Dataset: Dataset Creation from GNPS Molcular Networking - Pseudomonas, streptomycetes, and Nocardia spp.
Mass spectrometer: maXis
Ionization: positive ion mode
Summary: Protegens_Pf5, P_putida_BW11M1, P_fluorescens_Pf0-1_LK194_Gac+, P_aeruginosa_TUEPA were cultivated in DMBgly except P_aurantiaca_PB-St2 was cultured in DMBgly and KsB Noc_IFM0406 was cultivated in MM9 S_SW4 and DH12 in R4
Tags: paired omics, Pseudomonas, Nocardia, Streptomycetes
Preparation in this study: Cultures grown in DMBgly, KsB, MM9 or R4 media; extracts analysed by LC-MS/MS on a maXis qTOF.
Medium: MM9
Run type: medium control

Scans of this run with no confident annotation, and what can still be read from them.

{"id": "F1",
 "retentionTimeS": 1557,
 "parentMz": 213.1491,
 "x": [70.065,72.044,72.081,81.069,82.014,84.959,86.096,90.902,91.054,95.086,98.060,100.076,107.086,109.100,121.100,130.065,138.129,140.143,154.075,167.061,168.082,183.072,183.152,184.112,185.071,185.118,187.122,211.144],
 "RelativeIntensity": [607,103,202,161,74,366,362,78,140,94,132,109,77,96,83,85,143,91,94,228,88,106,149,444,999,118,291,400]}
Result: Small ions: 140.143 C9H18N+, 95.086 C7H11+, 81.069 C6H9+. Formula: undetermined. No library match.

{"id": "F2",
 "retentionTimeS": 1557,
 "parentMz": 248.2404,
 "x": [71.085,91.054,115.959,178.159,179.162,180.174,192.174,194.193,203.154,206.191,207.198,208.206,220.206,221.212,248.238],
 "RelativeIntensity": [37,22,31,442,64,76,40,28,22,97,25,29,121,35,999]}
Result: Mass differences fit C3H6 to 206.191, C5H8 to 180.174. Ranked ion formulas (unconfirmed): C17H30N+, score 0.63. Under C17H30N+: fragments: 220.206 C15H26N+, 208.206 C14H26N+, 206.191 C14H24N+, 192.174 C13H22N+, 180.174 C12H22N+, 178.159 C12H20N+, 91.054 C7H7+, 71.085 C5H11+. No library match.

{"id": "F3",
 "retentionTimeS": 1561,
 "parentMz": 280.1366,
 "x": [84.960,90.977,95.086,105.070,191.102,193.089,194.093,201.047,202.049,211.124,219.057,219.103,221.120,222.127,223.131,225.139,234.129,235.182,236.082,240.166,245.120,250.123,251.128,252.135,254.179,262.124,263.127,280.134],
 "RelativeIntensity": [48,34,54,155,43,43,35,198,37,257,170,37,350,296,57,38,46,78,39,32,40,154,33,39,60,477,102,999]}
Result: Tentative composition C18H18NO2+.

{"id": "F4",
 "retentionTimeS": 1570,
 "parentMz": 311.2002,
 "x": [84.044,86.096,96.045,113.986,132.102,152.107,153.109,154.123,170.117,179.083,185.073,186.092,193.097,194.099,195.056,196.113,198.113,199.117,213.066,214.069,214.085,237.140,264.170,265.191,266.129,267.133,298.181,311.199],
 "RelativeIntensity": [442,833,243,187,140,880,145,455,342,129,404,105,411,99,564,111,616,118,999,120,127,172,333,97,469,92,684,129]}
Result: Small ions: 132.102 C6H14NO2+, 96.045 C5H6NO+, 86.096 C5H12N+, 84.044 C4H6NO+. Possible markers: 86.096 (leucine or isoleucine immonium), 84.044 (glutamate or glutamine fragment). Formula: undetermined. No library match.

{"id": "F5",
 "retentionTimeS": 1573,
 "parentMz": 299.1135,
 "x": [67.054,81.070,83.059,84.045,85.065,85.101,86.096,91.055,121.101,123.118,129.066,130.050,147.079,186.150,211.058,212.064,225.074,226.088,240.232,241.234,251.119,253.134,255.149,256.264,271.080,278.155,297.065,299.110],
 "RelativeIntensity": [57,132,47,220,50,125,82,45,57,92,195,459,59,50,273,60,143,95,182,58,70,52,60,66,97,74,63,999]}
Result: Mass differences fit C2H4 to 271.080. Small ions: 130.050 C5H8NO3+, 129.066 C5H9N2O2+, 121.101 C9H13+, 91.055 C7H7+, 86.096 C5H12N+, 85.101 C6H13+, 85.065 C5H9O+, 84.045 C4H6NO+, 81.070 C6H9+, 67.054 C5H7+. Possible markers: 86.096 (leucine or isoleucine immonium), 84.045 (glutamate or glutamine fragment). Formula: undetermined. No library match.

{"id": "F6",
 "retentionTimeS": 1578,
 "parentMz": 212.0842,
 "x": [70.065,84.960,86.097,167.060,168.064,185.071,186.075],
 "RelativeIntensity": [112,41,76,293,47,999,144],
 "ann": ["","","","C11H7N2+ (loss of CH3NO)","","C11H9N2O+ (loss of HCN)",""]}
Result: Likely formula C12H9N3O ([M+H]+, ion C12H10N3O+). A better scan would help confirm this. Estimated probability 0.92.
Structure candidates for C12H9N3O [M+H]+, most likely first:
- 9H-Pyrido[3,4-b]indole-1-carboxamide, NC(=O)c1nccc2c1[nH]c1ccccc12 0.23
- 9H-pyrido[3,4-b]indole-3-carboxamide, NC(=O)c1cc2c(cn1)[nH]c1ccccc12 0.11
- not listed 0.66

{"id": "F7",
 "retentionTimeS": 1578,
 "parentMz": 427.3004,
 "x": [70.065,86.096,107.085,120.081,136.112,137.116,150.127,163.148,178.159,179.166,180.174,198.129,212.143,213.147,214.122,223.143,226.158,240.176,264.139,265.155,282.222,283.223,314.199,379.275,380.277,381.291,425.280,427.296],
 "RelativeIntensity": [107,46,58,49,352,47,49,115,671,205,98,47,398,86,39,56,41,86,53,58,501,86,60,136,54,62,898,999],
 "ann": ["C4H8N+","C5H12N+","C8H11+","C8H10N+","C9H14N+","","","C12H19+","C12H20N+","","C12H22N+","C14H16N+","C15H18N+","","C14H16NO+","","","C17H22N+","","C14H21N2O3+","C20H28N+","","","C25H35N2O+ (loss of CH4O2)","","C25H37N2O+ (loss of CH2O2)","","precursor"]}
Result: Tentative composition C26H39N2O3+. Estimated probability 0.63.

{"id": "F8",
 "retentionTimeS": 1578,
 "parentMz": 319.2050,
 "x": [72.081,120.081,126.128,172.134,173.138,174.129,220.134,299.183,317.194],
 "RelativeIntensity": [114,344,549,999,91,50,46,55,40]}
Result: Ranked ion formulas (unconfirmed): C18H27N2O3+, score 0.69. Top candidate: [M+H]+ of C18H26N2O3. Under C18H27N2O3+: fragments: 220.134 C13H18NO2+, 172.134 C9H18NO2+, 126.128 C8H16N+, 120.081 C8H10N+, 72.081 C4H10N+. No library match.

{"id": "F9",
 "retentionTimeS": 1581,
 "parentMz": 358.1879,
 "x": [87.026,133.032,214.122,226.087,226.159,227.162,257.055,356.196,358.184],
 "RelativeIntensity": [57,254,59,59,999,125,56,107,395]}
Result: Ranked ion formulas (unconfirmed): C21H28NO2S+, score 0.34. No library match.

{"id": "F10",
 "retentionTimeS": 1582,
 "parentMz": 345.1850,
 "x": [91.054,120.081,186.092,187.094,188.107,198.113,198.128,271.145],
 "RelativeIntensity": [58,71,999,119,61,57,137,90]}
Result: Small ions: 120.081 C8H10N+, 91.054 C7H7+. Ranked ion formulas (unconfirmed): C19H25N2O4+, score 0.17. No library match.

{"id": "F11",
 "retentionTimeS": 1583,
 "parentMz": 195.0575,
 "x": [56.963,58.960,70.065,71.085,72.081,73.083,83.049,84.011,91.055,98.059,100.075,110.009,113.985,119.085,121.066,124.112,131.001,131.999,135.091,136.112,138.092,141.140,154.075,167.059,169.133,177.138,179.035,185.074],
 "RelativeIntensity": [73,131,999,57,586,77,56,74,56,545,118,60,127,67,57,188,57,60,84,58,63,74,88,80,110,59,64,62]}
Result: Tentative composition C12H7N2O+. Another ion of the same compound would help confirm this. Much of the strong signal is not assigned to this ion.

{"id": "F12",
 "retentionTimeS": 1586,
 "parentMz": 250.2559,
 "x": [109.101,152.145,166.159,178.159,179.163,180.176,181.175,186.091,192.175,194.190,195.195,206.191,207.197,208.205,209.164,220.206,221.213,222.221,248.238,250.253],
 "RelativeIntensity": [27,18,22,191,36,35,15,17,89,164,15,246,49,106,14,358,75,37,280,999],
 "ann": ["C8H13+","","C11H20N+ (loss of C6H12)","C12H20N+ (loss of C5H12)","","C12H22N+ (loss of C5H10)","","","C13H22N+ (loss of C4H10)","C13H24N+ (loss of C4H8)","","C14H24N+ (loss of C3H8)","","","","C15H26N+ (loss of C2H6)","","C15H28N+ (loss of C2H4)","","precursor"]}
Result: Likely formula C17H31N ([M+H]+, ion C17H32N+). Estimated probability 0.75.

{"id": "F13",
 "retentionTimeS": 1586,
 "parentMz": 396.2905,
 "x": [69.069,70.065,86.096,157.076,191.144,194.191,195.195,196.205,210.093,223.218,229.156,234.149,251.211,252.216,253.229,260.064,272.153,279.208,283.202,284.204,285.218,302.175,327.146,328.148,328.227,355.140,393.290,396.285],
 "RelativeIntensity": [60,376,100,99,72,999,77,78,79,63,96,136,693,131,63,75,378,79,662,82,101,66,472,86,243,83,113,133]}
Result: Small ions: 157.076 C10H9N2+, 86.096 C5H12N+, 70.065 C4H8N+, 69.069 C5H9+. Possible markers: 70.065 (proline immonium). Formula: undetermined. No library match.

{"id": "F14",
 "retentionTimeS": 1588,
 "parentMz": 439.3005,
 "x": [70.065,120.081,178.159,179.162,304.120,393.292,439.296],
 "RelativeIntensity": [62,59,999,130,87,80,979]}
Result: Small ions: 120.081 C8H10N+, 70.065 C4H8N+. Formula: undetermined. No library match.

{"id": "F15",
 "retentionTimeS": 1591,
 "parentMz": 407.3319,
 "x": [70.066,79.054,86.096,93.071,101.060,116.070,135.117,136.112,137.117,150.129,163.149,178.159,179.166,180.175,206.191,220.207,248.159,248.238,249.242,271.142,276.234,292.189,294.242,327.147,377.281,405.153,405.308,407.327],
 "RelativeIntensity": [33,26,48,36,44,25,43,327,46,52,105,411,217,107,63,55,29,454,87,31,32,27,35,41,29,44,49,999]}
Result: Small ions: 163.149 C12H19+, 136.112 C9H14N+, 135.117 C10H15+, 116.070 C5H10NO2+, 101.060 C5H9O2+, 86.096 C5H12N+, 79.054 C6H7+, 70.066 C4H8N+. Ranked ion formulas (unconfirmed): C24H43N2O3+, score 0.48. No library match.
